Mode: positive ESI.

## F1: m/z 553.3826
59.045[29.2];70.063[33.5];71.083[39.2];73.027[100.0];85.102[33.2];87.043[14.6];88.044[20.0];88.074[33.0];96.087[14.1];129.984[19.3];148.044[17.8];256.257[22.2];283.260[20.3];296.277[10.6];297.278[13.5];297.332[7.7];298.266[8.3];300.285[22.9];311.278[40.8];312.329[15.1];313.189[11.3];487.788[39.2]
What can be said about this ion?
Tentative composition C33H54NaO5+. A better scan would help confirm this. Observed at 3.5 min.

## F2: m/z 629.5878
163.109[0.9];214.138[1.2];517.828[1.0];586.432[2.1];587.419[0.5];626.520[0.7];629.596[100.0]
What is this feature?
Tentative composition C39H78N2NaO2+. This ion alone may not settle the call. Observed at 3.6 min.

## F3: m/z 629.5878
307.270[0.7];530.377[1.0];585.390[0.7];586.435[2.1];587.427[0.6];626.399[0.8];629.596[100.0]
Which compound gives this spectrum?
Tentative composition C39H78N2NaO2+. This ion alone may not settle the call. Observed at 3.6 min.

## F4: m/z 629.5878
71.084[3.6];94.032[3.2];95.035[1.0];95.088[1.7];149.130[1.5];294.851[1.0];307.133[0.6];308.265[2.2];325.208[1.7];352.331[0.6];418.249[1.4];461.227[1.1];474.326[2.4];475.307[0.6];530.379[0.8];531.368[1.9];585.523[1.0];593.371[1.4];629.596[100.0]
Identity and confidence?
Tentative composition C39H78N2NaO2+. This ion alone may not settle the call. Observed at 3.6 min.

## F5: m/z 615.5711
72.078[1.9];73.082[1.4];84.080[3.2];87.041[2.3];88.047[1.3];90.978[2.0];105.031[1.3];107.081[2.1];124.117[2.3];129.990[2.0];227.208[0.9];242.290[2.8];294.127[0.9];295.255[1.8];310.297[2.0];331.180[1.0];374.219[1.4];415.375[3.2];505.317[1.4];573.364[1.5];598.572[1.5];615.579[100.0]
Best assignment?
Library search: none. Formula: undetermined. Small ions: 84.080 C5H10N+. Observed at 3.6 min.

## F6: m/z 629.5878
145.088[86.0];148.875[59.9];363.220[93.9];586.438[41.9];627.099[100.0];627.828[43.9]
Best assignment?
Tentative composition C39H78N2NaO2+. This ion alone may not settle the call. Observed at 3.6 min.

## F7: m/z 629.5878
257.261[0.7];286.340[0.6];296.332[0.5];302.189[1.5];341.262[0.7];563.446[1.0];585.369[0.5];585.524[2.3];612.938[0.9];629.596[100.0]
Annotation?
Tentative composition C39H78N2NaO2+. This ion alone may not settle the call. Observed at 3.6 min.

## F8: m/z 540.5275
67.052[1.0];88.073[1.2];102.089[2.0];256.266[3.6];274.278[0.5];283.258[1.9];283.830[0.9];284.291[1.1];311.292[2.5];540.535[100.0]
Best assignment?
The ion is C34H70NO3+. A better scan would help confirm this. Observed at 3.6 min.

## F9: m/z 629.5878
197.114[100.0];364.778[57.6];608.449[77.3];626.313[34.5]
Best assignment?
Tentative composition C39H78N2NaO2+. This ion alone may not settle the call. Observed at 3.6 min.

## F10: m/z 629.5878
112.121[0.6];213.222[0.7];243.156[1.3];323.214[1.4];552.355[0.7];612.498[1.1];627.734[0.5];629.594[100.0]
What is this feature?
Tentative composition C39H78N2NaO2+. This ion alone may not settle the call. Observed at 3.6 min.

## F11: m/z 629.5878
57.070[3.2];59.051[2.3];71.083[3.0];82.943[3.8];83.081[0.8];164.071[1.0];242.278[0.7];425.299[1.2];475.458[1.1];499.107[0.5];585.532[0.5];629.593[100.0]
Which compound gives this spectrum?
Tentative composition C39H78N2NaO2+. This ion alone may not settle the call. Observed at 3.6 min.

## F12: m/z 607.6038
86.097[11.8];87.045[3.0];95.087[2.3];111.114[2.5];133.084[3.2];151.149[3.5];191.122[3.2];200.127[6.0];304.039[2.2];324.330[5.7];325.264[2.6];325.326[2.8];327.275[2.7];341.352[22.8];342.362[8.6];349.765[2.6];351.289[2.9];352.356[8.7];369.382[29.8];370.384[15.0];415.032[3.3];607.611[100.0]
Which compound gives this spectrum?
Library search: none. Formula: undetermined. Small ions: 151.149 C11H19+, 87.045 C4H7O2+, 86.097 C5H12N+. Observed at 3.6 min.

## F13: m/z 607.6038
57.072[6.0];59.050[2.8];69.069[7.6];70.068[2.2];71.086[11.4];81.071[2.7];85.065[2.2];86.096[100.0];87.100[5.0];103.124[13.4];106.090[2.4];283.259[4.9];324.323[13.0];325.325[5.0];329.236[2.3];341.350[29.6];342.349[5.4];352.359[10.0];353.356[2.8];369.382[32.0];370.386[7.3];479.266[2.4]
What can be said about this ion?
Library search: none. Formula: undetermined. Small ions: 103.124 C5H15N2+, 86.096 C5H12N+, 71.086 C5H11+. Observed at 3.6 min.

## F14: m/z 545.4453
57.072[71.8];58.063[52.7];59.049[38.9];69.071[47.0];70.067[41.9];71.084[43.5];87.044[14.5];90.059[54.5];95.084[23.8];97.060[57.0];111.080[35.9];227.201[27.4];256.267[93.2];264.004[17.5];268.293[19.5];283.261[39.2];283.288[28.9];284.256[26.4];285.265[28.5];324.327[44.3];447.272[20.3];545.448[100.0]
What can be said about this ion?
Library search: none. Formula: undetermined. Small ions: 71.084 C5H11+, 69.071 C5H9+, 59.049 C3H7O+. Observed at 3.6 min.

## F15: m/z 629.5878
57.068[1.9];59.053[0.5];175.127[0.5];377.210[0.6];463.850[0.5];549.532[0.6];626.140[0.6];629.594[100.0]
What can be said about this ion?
Tentative composition C39H78N2NaO2+. This ion alone may not settle the call. Observed at 3.7 min.

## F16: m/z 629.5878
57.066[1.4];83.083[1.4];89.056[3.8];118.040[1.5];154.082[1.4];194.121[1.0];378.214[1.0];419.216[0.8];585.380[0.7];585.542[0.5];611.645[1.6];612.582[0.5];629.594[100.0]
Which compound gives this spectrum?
Tentative composition C39H78N2NaO2+. This ion alone may not settle the call. Observed at 3.7 min.

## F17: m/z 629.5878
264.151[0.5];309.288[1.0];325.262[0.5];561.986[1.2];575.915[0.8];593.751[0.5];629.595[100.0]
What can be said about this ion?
Tentative composition C39H78N2NaO2+. This ion alone may not settle the call. Observed at 3.7 min.

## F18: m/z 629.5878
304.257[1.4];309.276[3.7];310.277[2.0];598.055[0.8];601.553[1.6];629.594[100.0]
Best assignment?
C39H78N2NaO2+; most likely C39H78N2O2 as [M+Na]+. No structure assigned. This ion alone may not settle the call. Observed at 3.7 min.

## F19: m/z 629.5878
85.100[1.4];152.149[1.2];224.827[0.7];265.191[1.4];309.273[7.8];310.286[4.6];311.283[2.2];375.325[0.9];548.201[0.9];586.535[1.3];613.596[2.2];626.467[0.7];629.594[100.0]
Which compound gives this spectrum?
Tentative composition C39H78N2NaO2+. This ion alone may not settle the call. Observed at 3.7 min.

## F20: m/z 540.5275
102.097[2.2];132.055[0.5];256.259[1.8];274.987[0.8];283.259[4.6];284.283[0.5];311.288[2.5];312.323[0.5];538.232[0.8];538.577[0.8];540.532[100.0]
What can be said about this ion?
Tentative composition C34H70NO3+. A better scan would help confirm this. Observed at 3.7 min.

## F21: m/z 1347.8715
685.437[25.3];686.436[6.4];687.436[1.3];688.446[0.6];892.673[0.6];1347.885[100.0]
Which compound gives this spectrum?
The ion is C84H126NaO8P2+. This ion alone may not settle the call. Observed at 3.7 min.

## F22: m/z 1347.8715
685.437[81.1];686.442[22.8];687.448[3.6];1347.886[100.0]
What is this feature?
The ion is C84H126NaO8P2+. This ion alone may not settle the call. Much of the strong signal is not assigned to this ion. Observed at 3.8 min.

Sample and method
Species: Antarctic bacteria
MS platform: Agilent QTOF
Run details: treatment: untreated control; medium: ISP4
Dataset: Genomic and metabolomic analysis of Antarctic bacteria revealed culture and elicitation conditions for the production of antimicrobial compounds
